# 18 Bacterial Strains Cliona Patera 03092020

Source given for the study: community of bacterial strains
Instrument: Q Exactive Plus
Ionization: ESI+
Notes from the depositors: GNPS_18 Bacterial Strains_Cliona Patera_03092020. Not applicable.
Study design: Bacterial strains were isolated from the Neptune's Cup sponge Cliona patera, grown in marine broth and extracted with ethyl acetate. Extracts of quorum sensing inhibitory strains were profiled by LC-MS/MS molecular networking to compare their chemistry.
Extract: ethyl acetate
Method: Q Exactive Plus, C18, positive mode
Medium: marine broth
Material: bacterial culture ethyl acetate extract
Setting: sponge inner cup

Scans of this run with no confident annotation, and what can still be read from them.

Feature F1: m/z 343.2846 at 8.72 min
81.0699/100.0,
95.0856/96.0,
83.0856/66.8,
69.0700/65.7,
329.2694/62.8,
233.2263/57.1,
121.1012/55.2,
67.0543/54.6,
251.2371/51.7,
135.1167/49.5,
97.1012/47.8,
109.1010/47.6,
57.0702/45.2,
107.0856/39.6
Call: [M+H]+ of C20H38O4; a weak lead is Eicosanedioic acid, O=C(O)CCCCCCCCCCCCCCCCCCC(=O)O or something close to it.
Possible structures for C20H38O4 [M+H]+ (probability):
- Eicosanedioic acid, O=C(O)CCCCCCCCCCCCCCCCCCC(=O)O 0.24
- none of these 0.76
Peak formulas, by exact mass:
- m/z 57.0702 C4H9+
- m/z 67.0543 C5H7+
- m/z 69.0700 C5H9+
- m/z 81.0699 C6H9+
- m/z 83.0856 C6H11+
- m/z 95.0856 C7H11+
- m/z 97.1012 C7H13+
- m/z 107.0856 C8H11+
- m/z 109.1010 C8H13+
- m/z 121.1012 C9H13+
- m/z 135.1167 C10H15+
- m/z 233.2263 C17H29+
- m/z 251.2371 C17H31O+ (loss of C3H8O3)
- m/z 329.2694 C19H37O4+ (loss of CH2)

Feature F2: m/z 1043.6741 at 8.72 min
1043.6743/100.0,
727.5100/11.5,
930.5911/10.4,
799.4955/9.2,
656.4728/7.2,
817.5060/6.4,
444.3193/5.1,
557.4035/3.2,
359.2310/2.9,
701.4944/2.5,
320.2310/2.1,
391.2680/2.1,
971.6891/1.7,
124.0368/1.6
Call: [M+Na]+ of C52H92N8O12; a weak lead is CCCCCCCCCCCC1CC(=O)NC(CCC(N)=O)C(=O)NC(CC(C)C)C(=O)NC(CC(C)C)C(=O)NC(C(C)C)C(=O)NC(CC(=O)O)C(=O)NC(CC(C)C)C(=O)NC(C(C)CC)C(=O)O1 or something close to it. Class: Peptidomimetics.
Peak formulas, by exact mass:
- m/z 320.2310 C16H31N3NaO2+
- m/z 1043.6743 C52H92N8NaO12+ (precursor)

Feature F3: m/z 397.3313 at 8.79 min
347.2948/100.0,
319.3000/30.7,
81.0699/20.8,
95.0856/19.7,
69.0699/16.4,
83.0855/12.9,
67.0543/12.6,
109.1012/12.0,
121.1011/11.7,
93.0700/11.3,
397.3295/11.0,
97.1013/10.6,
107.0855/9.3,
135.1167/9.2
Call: Likely formula C24H44O4 ([M+H]+, ion C24H45O4+). Class: Fatty Acyls.
Peak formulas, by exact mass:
- m/z 67.0543 C5H7+
- m/z 69.0699 C5H9+
- m/z 81.0699 C6H9+
- m/z 83.0855 C6H11+
- m/z 93.0700 C7H9+
- m/z 95.0856 C7H11+
- m/z 97.1013 C7H13+
- m/z 107.0855 C8H11+
- m/z 109.1012 C8H13+
- m/z 121.1011 C9H13+
- m/z 135.1167 C10H15+
- m/z 319.3000 C22H39O+ (loss of C2H6O3)
- m/z 347.2948 C23H39O2+ (loss of CH6O2)
- m/z 397.3295 C24H45O4+ (precursor)

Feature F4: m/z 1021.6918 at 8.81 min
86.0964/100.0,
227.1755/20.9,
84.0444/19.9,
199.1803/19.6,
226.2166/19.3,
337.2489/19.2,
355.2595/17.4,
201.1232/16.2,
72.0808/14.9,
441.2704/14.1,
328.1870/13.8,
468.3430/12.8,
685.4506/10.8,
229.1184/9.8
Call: [M+H]+ of C52H92N8O12; a weak lead is CCCCCCCCCCCC1CC(=O)NC(CCC(N)=O)C(=O)NC(CC(C)C)C(=O)NC(CC(C)C)C(=O)NC(C(C)C)C(=O)NC(CC(=O)O)C(=O)NC(CC(C)C)C(=O)NC(CC(C)C)C(=O)O1 or something close to it. Class: Peptidomimetics.
Peak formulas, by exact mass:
- m/z 72.0808 C4H10N+
- m/z 84.0444 C4H6NO+
- m/z 86.0964 C5H12N+
- m/z 199.1803 C11H23N2O+
- m/z 201.1232 C9H17N2O3+
- m/z 226.2166 C14H28NO+
- m/z 227.1755 C12H23N2O2+
- m/z 229.1184 C10H17N2O4+
- m/z 337.2489 C19H33N2O3+

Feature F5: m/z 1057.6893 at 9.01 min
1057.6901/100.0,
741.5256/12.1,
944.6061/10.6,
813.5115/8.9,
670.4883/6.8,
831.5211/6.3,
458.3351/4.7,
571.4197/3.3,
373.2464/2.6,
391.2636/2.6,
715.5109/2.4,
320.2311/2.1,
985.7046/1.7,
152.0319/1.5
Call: [M+Na]+ of C53H94N8O12; a weak lead is Halobacillin, CCCCCCCCCCCCC1CC(=O)NC(CCC(N)=O)C(=O)NC(CC(C)C)C(=O)NC(CC(C)C)C(=O)NC(C(C)C)C(=O)NC(CC(=O)O)C(=O)NC(CC(C)C)C(=O)NC(C(C)CC)C(=O)O1 or something close to it. Class: Peptidomimetics.
Peak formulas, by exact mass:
- m/z 320.2311 C16H31N3NaO2+
- m/z 1057.6901 C53H94N8NaO12+ (precursor)

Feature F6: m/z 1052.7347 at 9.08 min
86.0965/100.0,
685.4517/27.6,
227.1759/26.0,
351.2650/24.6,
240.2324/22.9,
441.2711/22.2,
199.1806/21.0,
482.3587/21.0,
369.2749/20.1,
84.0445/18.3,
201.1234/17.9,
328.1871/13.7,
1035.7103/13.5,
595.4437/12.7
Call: [M+NH4]+ of C53H94N8O12; a weak lead is Halobacillin, CCCCCCCCCCCCC1CC(=O)NC(CCC(N)=O)C(=O)NC(CC(C)C)C(=O)NC(CC(C)C)C(=O)NC(C(C)C)C(=O)NC(CC(=O)O)C(=O)NC(CC(C)C)C(=O)NC(C(C)CC)C(=O)O1 or something close to it. Class: Peptidomimetics.
Peak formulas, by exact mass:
- m/z 84.0445 C4H6NO+
- m/z 86.0965 C5H12N+
- m/z 199.1806 C11H23N2O+
- m/z 201.1234 C9H17N2O3+
- m/z 227.1759 C12H23N2O2+
- m/z 240.2324 C15H30NO+
- m/z 351.2650 C20H35N2O3+
- m/z 1035.7103 C53H95N8O12+ (loss of NH3)

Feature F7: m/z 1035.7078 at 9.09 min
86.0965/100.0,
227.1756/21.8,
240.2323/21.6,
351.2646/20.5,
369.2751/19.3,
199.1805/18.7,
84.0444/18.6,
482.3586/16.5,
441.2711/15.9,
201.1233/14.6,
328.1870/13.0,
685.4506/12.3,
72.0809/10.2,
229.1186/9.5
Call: [M+H]+ of C53H94N8O12; a weak lead is Halobacillin, CCCCCCCCCCCCC1CC(=O)NC(CCC(N)=O)C(=O)NC(CC(C)C)C(=O)NC(CC(C)C)C(=O)NC(C(C)C)C(=O)NC(CC(=O)O)C(=O)NC(CC(C)C)C(=O)NC(C(C)CC)C(=O)O1 or something close to it. Class: Peptidomimetics.
Peak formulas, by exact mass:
- m/z 72.0809 C4H10N+
- m/z 84.0444 C4H6NO+
- m/z 86.0965 C5H12N+
- m/z 199.1805 C11H23N2O+
- m/z 201.1233 C9H17N2O3+
- m/z 227.1756 C12H23N2O2+
- m/z 229.1186 C10H17N2O4+
- m/z 240.2323 C15H30NO+
- m/z 351.2646 C20H35N2O3+

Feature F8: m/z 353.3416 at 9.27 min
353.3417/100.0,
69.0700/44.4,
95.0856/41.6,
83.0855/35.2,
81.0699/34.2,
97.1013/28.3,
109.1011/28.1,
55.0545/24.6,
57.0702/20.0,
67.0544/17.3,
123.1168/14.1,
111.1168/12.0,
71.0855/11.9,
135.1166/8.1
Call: Probably FA 23:1, C23H44O2, as [M+H]+.
Peak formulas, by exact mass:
- m/z 55.0545 C4H7+
- m/z 57.0702 C4H9+
- m/z 67.0544 C5H7+
- m/z 69.0700 C5H9+
- m/z 71.0855 C5H11+
- m/z 81.0699 C6H9+
- m/z 83.0855 C6H11+
- m/z 95.0856 C7H11+
- m/z 97.1013 C7H13+
- m/z 109.1011 C8H13+
- m/z 111.1168 C8H15+
- m/z 123.1168 C9H15+
- m/z 135.1166 C10H15+
- m/z 353.3417 C23H45O2+ (precursor)

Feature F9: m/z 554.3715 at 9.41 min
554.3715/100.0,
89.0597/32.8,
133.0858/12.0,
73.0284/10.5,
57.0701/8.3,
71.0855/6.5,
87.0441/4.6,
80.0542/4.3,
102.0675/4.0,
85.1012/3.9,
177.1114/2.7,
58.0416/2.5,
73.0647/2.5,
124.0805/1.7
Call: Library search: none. Tentative formulas, best first: C27H56NO8S+ 0.08. Fragments with one fitting formula: 133.0858 C6H13O3+, 89.0597 C4H9O2+, 87.0441 C4H7O2+, 85.1012 C6H13+, 73.0647 C4H9O+, 73.0284 C3H5O2+, 71.0855 C5H11+, 57.0701 C4H9+. Commonly read as 133.0858 (polyethylene glycol unit), 89.0597 (polyethylene glycol unit), though other structures fit.

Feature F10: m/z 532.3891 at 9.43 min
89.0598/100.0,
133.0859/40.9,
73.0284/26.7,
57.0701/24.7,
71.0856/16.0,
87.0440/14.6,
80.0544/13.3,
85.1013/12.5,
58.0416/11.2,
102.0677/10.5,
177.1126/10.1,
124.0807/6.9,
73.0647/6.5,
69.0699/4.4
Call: Tentative composition C34H50N3O2+.
Peak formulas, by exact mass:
- m/z 57.0701 C4H9+
- m/z 69.0699 C5H9+
- m/z 71.0856 C5H11+
- m/z 73.0284 C3H5O2+
- m/z 73.0647 C4H9O+
- m/z 85.1013 C6H13+
- m/z 87.0440 C4H7O2+

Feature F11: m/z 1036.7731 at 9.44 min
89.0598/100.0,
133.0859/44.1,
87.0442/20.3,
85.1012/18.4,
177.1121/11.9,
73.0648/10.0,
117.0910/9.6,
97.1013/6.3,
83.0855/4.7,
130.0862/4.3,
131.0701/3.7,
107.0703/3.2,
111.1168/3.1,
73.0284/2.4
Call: Likely formula C52H106O18 ([M+NH4]+, ion C52H110NO18+).
Possible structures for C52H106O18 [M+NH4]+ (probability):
- CCCCCCCCCCCCCCCCCCOCCOCCOCCOCCOCCOCCOCCOCCOCCOCCOCCOCCOCCOCCOCCOCCOCCO 0.48
- none of these 0.52
Peak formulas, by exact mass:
- m/z 73.0648 C4H9O+
- m/z 83.0855 C6H11+
- m/z 85.1012 C6H13+
- m/z 87.0442 C4H7O2+
- m/z 89.0598 C4H9O2+
- m/z 97.1013 C7H13+
- m/z 117.0910 C6H13O2+
- m/z 133.0859 C6H13O3+
- m/z 177.1121 C8H17O4+

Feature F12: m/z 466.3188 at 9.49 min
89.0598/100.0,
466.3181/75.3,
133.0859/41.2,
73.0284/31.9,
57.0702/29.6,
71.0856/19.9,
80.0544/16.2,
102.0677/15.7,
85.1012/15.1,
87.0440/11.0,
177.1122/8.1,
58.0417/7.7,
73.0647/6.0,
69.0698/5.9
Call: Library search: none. Tentative formulas, best first: C23H48NO6S+ 0.27. Fragments with one fitting formula: 133.0859 C6H13O3+, 89.0598 C4H9O2+, 87.0440 C4H7O2+, 85.1012 C6H13+, 73.0647 C4H9O+, 73.0284 C3H5O2+, 71.0856 C5H11+, 69.0698 C5H9+, 57.0702 C4H9+. Commonly read as 133.0859 (polyethylene glycol unit), 89.0598 (polyethylene glycol unit), though other structures fit.

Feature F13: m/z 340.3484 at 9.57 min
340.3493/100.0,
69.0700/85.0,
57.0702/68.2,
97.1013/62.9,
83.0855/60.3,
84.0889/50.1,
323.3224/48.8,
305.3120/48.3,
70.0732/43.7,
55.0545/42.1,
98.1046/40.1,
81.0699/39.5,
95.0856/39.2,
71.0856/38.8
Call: Tentatively the lipid FA 22:1 amide (C22H43NO, [M+H]+). What was isolated is the M+2 isotope of that ion.

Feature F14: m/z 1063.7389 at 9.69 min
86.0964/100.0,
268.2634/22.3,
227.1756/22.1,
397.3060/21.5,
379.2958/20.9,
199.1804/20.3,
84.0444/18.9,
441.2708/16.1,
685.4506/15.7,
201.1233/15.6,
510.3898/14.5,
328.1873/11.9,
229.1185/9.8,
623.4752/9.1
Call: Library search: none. No confident formula. Fragments with one fitting formula: 86.0964 C5H12N+, 84.0444 C4H6NO+. Commonly read as 86.0964 (leucine or isoleucine immonium), 84.0444 (glutamate or glutamine fragment), though other structures fit.

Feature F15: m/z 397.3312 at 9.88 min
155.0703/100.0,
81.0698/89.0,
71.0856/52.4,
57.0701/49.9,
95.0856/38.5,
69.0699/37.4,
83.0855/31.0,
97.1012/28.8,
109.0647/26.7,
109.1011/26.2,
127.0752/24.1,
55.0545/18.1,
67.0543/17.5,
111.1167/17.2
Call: Tentative composition C24H45O4+. The call may need more than this one scan.
Peak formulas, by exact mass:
- m/z 55.0545 C4H7+
- m/z 57.0701 C4H9+
- m/z 67.0543 C5H7+
- m/z 69.0699 C5H9+
- m/z 71.0856 C5H11+
- m/z 81.0698 C6H9+
- m/z 83.0855 C6H11+
- m/z 95.0856 C7H11+
- m/z 97.1012 C7H13+
- m/z 109.0647 C7H9O+
- m/z 109.1011 C8H13+
- m/z 111.1167 C8H15+
- m/z 127.0752 C7H11O2+
- m/z 155.0703 C8H11O3+
